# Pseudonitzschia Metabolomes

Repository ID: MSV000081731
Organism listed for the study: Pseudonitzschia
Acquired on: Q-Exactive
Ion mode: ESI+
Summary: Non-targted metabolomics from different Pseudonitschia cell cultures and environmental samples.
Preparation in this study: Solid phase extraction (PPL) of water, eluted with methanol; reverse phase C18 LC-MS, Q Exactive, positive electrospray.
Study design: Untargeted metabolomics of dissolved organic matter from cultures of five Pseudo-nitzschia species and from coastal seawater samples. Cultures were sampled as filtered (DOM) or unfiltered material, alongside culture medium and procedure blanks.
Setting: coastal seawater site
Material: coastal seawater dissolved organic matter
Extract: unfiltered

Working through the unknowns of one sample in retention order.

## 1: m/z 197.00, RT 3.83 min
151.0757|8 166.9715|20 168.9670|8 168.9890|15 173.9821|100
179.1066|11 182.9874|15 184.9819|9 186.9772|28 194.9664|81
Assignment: No confident formula. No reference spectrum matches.

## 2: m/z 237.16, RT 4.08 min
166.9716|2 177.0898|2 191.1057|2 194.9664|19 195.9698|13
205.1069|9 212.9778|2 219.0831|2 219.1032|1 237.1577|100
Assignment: No confident formula. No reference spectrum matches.

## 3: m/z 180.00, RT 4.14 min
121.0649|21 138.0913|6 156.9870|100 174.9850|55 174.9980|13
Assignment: No confident formula. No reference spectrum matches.

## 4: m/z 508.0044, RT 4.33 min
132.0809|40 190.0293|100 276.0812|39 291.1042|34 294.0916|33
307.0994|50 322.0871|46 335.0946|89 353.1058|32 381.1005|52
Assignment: Fragments with one fitting formula: 132.0809 C9H10N+. No confident formula. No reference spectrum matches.

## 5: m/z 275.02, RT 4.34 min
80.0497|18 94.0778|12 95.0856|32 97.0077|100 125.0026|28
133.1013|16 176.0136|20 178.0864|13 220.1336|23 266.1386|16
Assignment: No confident formula. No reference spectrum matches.

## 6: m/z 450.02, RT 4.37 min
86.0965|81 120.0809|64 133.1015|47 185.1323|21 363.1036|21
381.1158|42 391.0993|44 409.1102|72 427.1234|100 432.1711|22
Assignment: Fragments with one fitting formula: 133.1015 C10H13+, 120.0809 C8H10N+, 86.0965 C5H12N+. Commonly read as 120.0809 (phenylalanine immonium), 86.0965 (leucine or isoleucine immonium), though other structures fit. No confident formula. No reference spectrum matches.

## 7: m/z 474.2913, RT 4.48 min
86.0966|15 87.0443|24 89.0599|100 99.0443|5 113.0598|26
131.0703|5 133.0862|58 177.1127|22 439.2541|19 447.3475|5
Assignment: Fragments with one fitting formula: 133.0862 C6H13O3+, 131.0703 C6H11O3+, 113.0598 C6H9O2+, 89.0599 C4H9O2+, 87.0443 C4H7O2+, 86.0966 C5H12N+. Commonly read as 133.0862 (polyethylene glycol unit), 89.0599 (polyethylene glycol unit), though other structures fit. No confident formula. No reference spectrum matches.

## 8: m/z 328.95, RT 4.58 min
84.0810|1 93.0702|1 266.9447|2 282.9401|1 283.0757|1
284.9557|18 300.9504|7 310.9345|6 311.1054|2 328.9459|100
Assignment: Reads as inorganic or metal-containing ion. A better scan would help confirm this. Confidence 0.78.
